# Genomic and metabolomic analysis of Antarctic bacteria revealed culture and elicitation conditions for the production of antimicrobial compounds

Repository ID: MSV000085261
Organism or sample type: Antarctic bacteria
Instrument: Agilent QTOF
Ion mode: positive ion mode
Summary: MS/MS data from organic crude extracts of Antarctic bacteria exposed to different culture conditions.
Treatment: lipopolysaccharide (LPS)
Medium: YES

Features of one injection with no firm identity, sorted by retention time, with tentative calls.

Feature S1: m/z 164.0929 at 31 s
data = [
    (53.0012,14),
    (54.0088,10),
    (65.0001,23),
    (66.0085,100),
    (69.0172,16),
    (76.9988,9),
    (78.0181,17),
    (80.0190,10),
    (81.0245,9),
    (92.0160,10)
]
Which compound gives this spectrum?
C7H10N5+; most likely C7H9N5 as [M+H]+. No structure assigned. This scan alone may not settle the call.
Candidates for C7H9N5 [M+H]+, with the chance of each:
- 6-dimethylaminopurine, CN(C)c1ncnc2nc[nH]c12: 0.10
- N-ethyl-7H-purin-6-amine, CCNc1ncnc2nc[nH]c12: 0.03
- other: 0.87

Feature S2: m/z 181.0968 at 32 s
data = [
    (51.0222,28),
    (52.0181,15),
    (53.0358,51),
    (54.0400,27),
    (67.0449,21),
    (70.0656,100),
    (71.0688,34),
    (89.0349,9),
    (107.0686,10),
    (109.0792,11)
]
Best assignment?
Composition C9H13N2O2+; not identified further. This scan alone may not settle the call. Some main peaks are unassigned, so the spectrum may be mixed.

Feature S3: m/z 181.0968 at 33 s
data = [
    (53.0398,47,"C4H5+ loss of C5H8N2O2"),
    (56.0511,35),
    (58.9933,25),
    (63.0221,14,"C5H3+ loss of C4H10N2O2"),
    (67.0519,13),
    (68.0213,31),
    (68.0513,15),
    (69.0565,20),
    (70.0641,100,"C4H8N+ loss of C5H5NO2"),
    (71.0687,15)
]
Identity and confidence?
Tentative composition C9H13N2O2+.

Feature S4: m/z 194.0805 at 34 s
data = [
    (52.0165,10,"C3H2N+ loss of C7H10O3"),
    (53.0383,83,"C4H5+ loss of C6H7NO3"),
    (55.0177,100,"C3H3O+ loss of C7H9NO2"),
    (56.0208,11),
    (62.0156,12),
    (63.0210,22),
    (65.9948,10),
    (81.0351,24),
    (89.0352,10),
    (93.0401,10)
]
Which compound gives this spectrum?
Tentative composition C10H12NO3+. This scan alone may not settle the call.

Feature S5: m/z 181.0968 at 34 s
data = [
    (51.0222,7,"C4H3+ loss of C5H10N2O2"),
    (56.0122,23,"C2H2NO+ loss of C7H11NO"),
    (67.0441,9),
    (68.0482,3),
    (70.0657,100,"C4H8N+ loss of C5H5NO2")
]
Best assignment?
Tentative composition C9H13N2O2+.

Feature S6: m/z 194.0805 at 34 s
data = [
    (53.0037,14,"C3HO+ loss of C7H11NO2"),
    (53.0383,25,"C4H5+ loss of C6H7NO3"),
    (54.0426,13),
    (55.0176,100,"C3H3O+ loss of C7H9NO2"),
    (56.0477,32,"C3H6N+ loss of C7H6O3"),
    (62.0135,14),
    (77.0380,27,"C6H5+ loss of C4H7NO3"),
    (81.0327,64,"C5H5O+ loss of C5H7NO2"),
    (93.0426,13),
    (106.0629,18)
]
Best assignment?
Tentative composition C10H12NO3+.
Candidates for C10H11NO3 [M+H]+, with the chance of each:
- N,N-bis(3-methylfuran-2-yl)hydroxylamine, Cc1ccoc1N(O)c1occc1C: 0.11
- other: 0.89

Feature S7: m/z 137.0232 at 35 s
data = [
    (50.0153,55),
    (51.0230,51,"C4H3+ loss of C3H2O3"),
    (53.0014,57,"C3HO+ loss of C4H4O2"),
    (53.0380,34,"C4H5+ loss of C3O3"),
    (55.9327,100),
    (58.0640,20),
    (61.0033,22),
    (62.0139,80),
    (67.0544,28),
    (74.0167,45)
]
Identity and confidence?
C7H5O3+; most likely C7H4O3 as [M+H]+. No structure assigned. This scan alone may not settle the call.
Candidates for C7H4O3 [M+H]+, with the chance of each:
- 2,3-dihydroxybicyclo[4.1.0]hepta-1(6),2,4-trien-7-one, O=c1c2ccc(O)c(O)c12: 0.08
- O=C1Oc2cccc(O)c21 (in silico): 0.06
- 1,2-benzodioxol-3-one, O=c1ooc2ccccc12: 0.05
- 2,5-dihydroxybicyclo[4.1.0]hepta-1,3,5-trien-7-one, O=c1c2c(O)ccc(O)c12: 0.05
- other: 0.76

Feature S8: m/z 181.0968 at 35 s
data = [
    (53.0393,36,"C4H5+ loss of C5H8N2O2"),
    (55.9319,13),
    (65.0369,38,"C5H5+ loss of C4H8N2O2"),
    (68.0488,30,"C4H6N+ loss of C5H7NO2"),
    (69.9845,20),
    (70.0633,100,"C4H8N+ loss of C5H5NO2"),
    (79.0516,36),
    (107.0583,13),
    (128.0681,21),
    (164.0305,16)
]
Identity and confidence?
Tentative composition C9H13N2O2+.

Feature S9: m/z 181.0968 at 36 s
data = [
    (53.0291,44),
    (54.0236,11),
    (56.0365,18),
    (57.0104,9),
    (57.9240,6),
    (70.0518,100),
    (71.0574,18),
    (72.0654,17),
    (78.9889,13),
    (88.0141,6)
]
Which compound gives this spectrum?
Tentative composition C9H13N2O2+. This scan alone may not settle the call.

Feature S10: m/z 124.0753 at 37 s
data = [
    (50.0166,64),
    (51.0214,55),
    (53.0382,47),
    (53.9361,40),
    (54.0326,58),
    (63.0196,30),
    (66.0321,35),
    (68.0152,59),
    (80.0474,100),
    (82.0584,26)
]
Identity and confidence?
C7H10NO+; most likely C7H9NO as [M+H]+. No structure assigned. Some main peaks are unassigned, so the spectrum may be mixed.

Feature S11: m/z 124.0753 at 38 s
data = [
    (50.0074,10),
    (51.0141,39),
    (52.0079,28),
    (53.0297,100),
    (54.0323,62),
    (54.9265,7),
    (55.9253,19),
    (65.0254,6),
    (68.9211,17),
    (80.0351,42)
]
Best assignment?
Composition C7H10NO+; not identified further. This scan alone may not settle the call. Some main peaks are unassigned, so the spectrum may be mixed.

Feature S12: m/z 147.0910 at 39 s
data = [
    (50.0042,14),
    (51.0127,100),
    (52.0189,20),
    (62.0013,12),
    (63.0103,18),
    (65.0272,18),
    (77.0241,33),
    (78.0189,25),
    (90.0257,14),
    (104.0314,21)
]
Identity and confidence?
Tentative composition C9H11N2+. Another ion of the same compound would help confirm this. Some main peaks are unassigned, so the spectrum may be mixed.

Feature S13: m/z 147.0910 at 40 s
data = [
    (51.0232,100,"C4H3+ loss of C5H8N2"),
    (52.0277,37),
    (53.0364,21),
    (63.0219,77,"C5H3+ loss of C4H8N2"),
    (67.0395,11),
    (76.0194,14),
    (77.0372,80,"C6H5+ loss of C3H6N2"),
    (78.0333,48,"C5H4N+ loss of C4H7N"),
    (92.0486,13,"C6H6N+ loss of C3H5N"),
    (118.0617,13)
]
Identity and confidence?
Tentatively Dimethylbenzimidazole, Cc1cc2nc[nH]c2cc1C (C9H10N2, [M+H]+).
Candidates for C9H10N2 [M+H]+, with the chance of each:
- Dimethylbenzimidazole, Cc1cc2nc[nH]c2cc1C: 0.50
- 1,3-Dimethylpyrrolo[1,2-a]pyrazine, Cc1cn2cccc2c(C)n1: 0.06
- 3,4-Dimethylpyrrolo[1,2-a]pyrazine, Cc1ncc2cccn2c1C: 0.05
- other: 0.39

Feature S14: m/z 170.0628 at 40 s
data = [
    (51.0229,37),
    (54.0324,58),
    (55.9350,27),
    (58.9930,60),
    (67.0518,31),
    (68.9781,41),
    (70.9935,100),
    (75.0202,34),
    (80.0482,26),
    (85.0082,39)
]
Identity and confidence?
C8H12NOS+; most likely C8H11NOS as [M+H]+. No structure assigned. Some main peaks are unassigned, so the spectrum may be mixed.

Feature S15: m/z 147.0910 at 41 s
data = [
    (50.0031,12,"C3N+ loss of C6H11N"),
    (50.0133,18),
    (51.0228,100,"C4H3+ loss of C5H8N2"),
    (52.0287,22),
    (63.0225,23,"C5H3+ loss of C4H8N2"),
    (65.0390,22,"C5H5+ loss of C4H6N2"),
    (77.0383,49,"C6H5+ loss of C3H6N2"),
    (78.0311,31),
    (80.0447,11),
    (104.0458,13)
]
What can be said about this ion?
Tentatively Dimethylbenzimidazole, Cc1cc2nc[nH]c2cc1C (C9H10N2, [M+H]+).
Candidates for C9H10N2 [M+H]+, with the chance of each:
- Dimethylbenzimidazole, Cc1cc2nc[nH]c2cc1C: 0.51
- 1,3-Dimethylpyrrolo[1,2-a]pyrazine, Cc1cn2cccc2c(C)n1: 0.06
- 3,4-Dimethylpyrrolo[1,2-a]pyrazine, Cc1ncc2cccn2c1C: 0.05
- other: 0.38

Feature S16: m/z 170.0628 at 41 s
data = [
    (51.0225,100,"C4H3+ loss of C4H9NOS"),
    (54.0336,67,"C3H4N+ loss of C5H8OS"),
    (56.9425,35),
    (56.9794,17,"C2HS+ loss of C6H11NO"),
    (57.9861,31),
    (58.9943,50,"C2H3S+ loss of C6H9NO"),
    (70.9928,57),
    (71.0677,24),
    (77.0386,40,"C6H5+ loss of C2H7NOS"),
    (79.0533,39,"C6H7+ loss of C2H5NOS")
]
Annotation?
C8H12NOS+; most likely C8H11NOS as [M+H]+. No structure assigned.

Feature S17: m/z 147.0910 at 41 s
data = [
    (51.0230,100,"C4H3+ loss of C5H8N2"),
    (63.0194,14),
    (65.0262,14),
    (65.0371,26,"C5H5+ loss of C4H6N2"),
    (67.0424,9),
    (77.0395,34,"C6H5+ loss of C3H6N2"),
    (78.0333,36,"C5H4N+ loss of C4H7N"),
    (79.0424,14),
    (104.0489,19,"C7H6N+ loss of C2H5N"),
    (116.0437,10)
]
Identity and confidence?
Tentatively Dimethylbenzimidazole, Cc1cc2nc[nH]c2cc1C (C9H10N2, [M+H]+).
Candidates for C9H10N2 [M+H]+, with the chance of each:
- Dimethylbenzimidazole, Cc1cc2nc[nH]c2cc1C: 0.50
- 1,3-Dimethylpyrrolo[1,2-a]pyrazine, Cc1cn2cccc2c(C)n1: 0.06
- 3,4-Dimethylpyrrolo[1,2-a]pyrazine, Cc1ncc2cccn2c1C: 0.05
- other: 0.39

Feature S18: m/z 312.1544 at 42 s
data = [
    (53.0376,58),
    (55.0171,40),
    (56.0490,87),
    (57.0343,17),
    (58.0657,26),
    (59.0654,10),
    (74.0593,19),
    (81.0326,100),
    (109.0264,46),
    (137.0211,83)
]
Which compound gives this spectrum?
Small ions: 74.0593 C3H8NO+, 58.0657 C3H8N+, 57.0343 C3H5O+, 56.0490 C3H6N+, 55.0171 C3H3O+. Tentative formulas, best first: C14H22N3O5+, score 0.31.

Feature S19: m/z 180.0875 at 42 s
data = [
    (53.0130,100,"C2HN2+ loss of C5H9N3O"),
    (54.0216,31),
    (55.0287,44,"C2H3N2+ loss of C5H7N3O"),
    (65.0097,38),
    (68.0346,62),
    (69.0078,84,"C2HN2O+ loss of C5H9N3"),
    (69.0423,34),
    (70.0642,30,"C4H8N+ loss of C3H2N4O"),
    (83.0451,39),
    (95.0626,50)
]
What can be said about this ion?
C7H10N5O+; most likely C7H9N5O as [M+H]+. No structure assigned. This scan alone may not settle the call.

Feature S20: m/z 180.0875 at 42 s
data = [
    (53.0129,100,"C2HN2+ loss of C5H9N3O"),
    (54.0216,100),
    (55.0283,72,"C2H3N2+ loss of C5H7N3O"),
    (66.0190,48),
    (67.0285,24,"C3H3N2+ loss of C4H7N3O"),
    (68.0343,48),
    (68.0469,25),
    (69.0336,26,"C4H5O+ loss of C3H5N5"),
    (79.0297,22,"C4H3N2+ loss of C3H7N3O"),
    (80.0356,28)
]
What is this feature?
C7H10N5O+; most likely C7H9N5O as [M+H]+. No structure assigned. This scan alone may not settle the call.
Candidates, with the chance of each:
- 7-Ethyl-guanine, CC[n+]1c[nH]c2nc(N)[nH]c(=O)c21 as [M+H]+: 0.11
- CN(C)c1nc2nc[nH]c2c(=O)[nH]1 as [M+H]+: 0.09
- N2-Ethyl-guanine, CCNc1nc2nc[nH]c2c(=O)[nH]1 as [M+H]+: 0.03
- 2-amino-9-ethyl-1,7-dihydropurin-9-ium-6-one, CC[n+]1c[nH]c2c(=O)[nH]c(N)nc21 as [M+H]+: 0.03
- other: 0.74

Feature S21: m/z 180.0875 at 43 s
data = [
    (52.0033,13),
    (53.0136,100,"C2HN2+ loss of C5H9N3O"),
    (55.0281,18,"C2H3N2+ loss of C5H7N3O"),
    (56.0359,24),
    (66.0213,17),
    (68.0385,17),
    (69.0423,14),
    (70.0167,14),
    (80.0547,15),
    (94.0379,16)
]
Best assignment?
Tentative composition C7H10N5O+.
Candidates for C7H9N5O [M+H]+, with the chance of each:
- 4-(dimethylamino)-6-methoxy-1,3,5-triazine-2-carbonitrile, COc1nc(C#N)nc(N(C)C)n1: 0.11
- Cn1cnc2c1c(O)nc(=N)n2C: 0.05
- 2-imino-1,3-dimethyl-7H-purin-6-one, Cn1c(=O)c2[nH]cnc2n(C)c1=N: 0.03
- other: 0.81

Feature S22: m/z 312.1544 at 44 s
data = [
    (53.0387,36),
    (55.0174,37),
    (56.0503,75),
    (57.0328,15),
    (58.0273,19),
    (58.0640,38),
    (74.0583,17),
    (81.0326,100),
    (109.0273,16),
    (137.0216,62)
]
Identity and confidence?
Small ions: 74.0583 C3H8NO+, 58.0640 C3H8N+, 58.0273 C2H4NO+, 57.0328 C3H5O+, 56.0503 C3H6N+, 55.0174 C3H3O+, 53.0387 C4H5+. Tentative formulas, best first: C14H22N3O5+, score 0.34.

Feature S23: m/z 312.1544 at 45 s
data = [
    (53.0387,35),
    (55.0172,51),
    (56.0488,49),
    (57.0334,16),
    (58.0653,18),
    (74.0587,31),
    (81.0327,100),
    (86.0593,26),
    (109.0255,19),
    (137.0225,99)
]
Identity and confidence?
Small ions: 86.0593 C4H8NO+, 74.0587 C3H8NO+, 58.0653 C3H8N+, 57.0334 C3H5O+, 56.0488 C3H6N+, 55.0172 C3H3O+, 53.0387 C4H5+. Tentative formulas, best first: C14H22N3O5+, score 0.37.

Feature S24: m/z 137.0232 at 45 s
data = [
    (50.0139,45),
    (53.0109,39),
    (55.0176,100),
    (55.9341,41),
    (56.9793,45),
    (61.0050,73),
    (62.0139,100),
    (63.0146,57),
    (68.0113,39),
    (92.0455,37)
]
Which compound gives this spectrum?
Tentative composition C7H5O3+. Some main peaks are unassigned, so the spectrum may be mixed.

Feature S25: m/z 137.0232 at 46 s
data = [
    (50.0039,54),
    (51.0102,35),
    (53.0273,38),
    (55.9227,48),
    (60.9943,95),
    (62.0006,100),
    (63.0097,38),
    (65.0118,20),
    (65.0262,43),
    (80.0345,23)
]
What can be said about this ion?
Composition C7H5O3+; not identified further. This scan alone may not settle the call. Some main peaks are unassigned, so the spectrum may be mixed.

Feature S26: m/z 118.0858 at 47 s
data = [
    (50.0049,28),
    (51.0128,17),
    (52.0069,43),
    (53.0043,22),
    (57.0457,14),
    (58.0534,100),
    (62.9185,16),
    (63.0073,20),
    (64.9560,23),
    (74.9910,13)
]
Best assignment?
Tentative composition C5H12NO2+. Some main peaks are unassigned, so the spectrum may be mixed.

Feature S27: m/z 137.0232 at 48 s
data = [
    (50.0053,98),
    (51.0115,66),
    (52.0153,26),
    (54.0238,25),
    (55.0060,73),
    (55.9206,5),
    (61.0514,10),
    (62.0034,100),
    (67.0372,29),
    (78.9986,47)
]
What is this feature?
Composition C7H5O3+; not identified further. This scan alone may not settle the call. Some main peaks are unassigned, so the spectrum may be mixed.

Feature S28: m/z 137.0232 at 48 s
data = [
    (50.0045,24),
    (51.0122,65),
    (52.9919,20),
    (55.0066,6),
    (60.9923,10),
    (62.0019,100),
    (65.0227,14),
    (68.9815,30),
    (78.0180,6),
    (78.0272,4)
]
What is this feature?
Tentative composition C7H5O3+. This scan alone may not settle the call. Some main peaks are unassigned, so the spectrum may be mixed.

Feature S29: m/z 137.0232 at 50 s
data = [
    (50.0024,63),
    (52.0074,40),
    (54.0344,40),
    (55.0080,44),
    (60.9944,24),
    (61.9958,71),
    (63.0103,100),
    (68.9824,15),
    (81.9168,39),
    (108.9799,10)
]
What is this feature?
Composition C7H5O3+; not identified further. This scan alone may not settle the call. Some main peaks are unassigned, so the spectrum may be mixed.

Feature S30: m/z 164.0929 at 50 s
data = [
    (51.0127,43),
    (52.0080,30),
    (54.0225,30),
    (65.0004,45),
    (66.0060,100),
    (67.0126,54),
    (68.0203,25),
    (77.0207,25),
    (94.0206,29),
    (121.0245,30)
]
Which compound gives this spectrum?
Composition C7H10N5+; not identified further. This scan alone may not settle the call. Some main peaks are unassigned, so the spectrum may be mixed.

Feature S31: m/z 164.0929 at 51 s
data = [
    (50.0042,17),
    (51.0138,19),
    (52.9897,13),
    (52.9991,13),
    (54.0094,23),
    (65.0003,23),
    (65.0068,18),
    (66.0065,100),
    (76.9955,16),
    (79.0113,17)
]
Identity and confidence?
Composition C7H10N5+; not identified further. This scan alone may not settle the call. Some main peaks are unassigned, so the spectrum may be mixed.

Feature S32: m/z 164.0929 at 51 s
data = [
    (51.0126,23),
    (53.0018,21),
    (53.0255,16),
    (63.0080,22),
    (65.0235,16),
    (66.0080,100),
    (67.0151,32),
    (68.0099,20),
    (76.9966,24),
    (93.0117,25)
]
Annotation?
Composition C7H10N5+; not identified further. This scan alone may not settle the call. Some main peaks are unassigned, so the spectrum may be mixed.

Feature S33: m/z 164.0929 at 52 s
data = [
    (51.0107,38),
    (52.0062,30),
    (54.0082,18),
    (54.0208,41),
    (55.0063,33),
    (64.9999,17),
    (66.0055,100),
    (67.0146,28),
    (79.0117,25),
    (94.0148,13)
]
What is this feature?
Composition C7H10N5+; not identified further. This scan alone may not settle the call. Some main peaks are unassigned, so the spectrum may be mixed.

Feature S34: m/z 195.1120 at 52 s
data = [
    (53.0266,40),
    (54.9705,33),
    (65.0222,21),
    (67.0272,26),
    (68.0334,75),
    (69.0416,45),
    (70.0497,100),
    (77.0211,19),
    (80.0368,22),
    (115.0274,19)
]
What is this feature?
Tentative composition C10H15N2O2+. This scan alone may not settle the call. Some main peaks are unassigned, so the spectrum may be mixed.
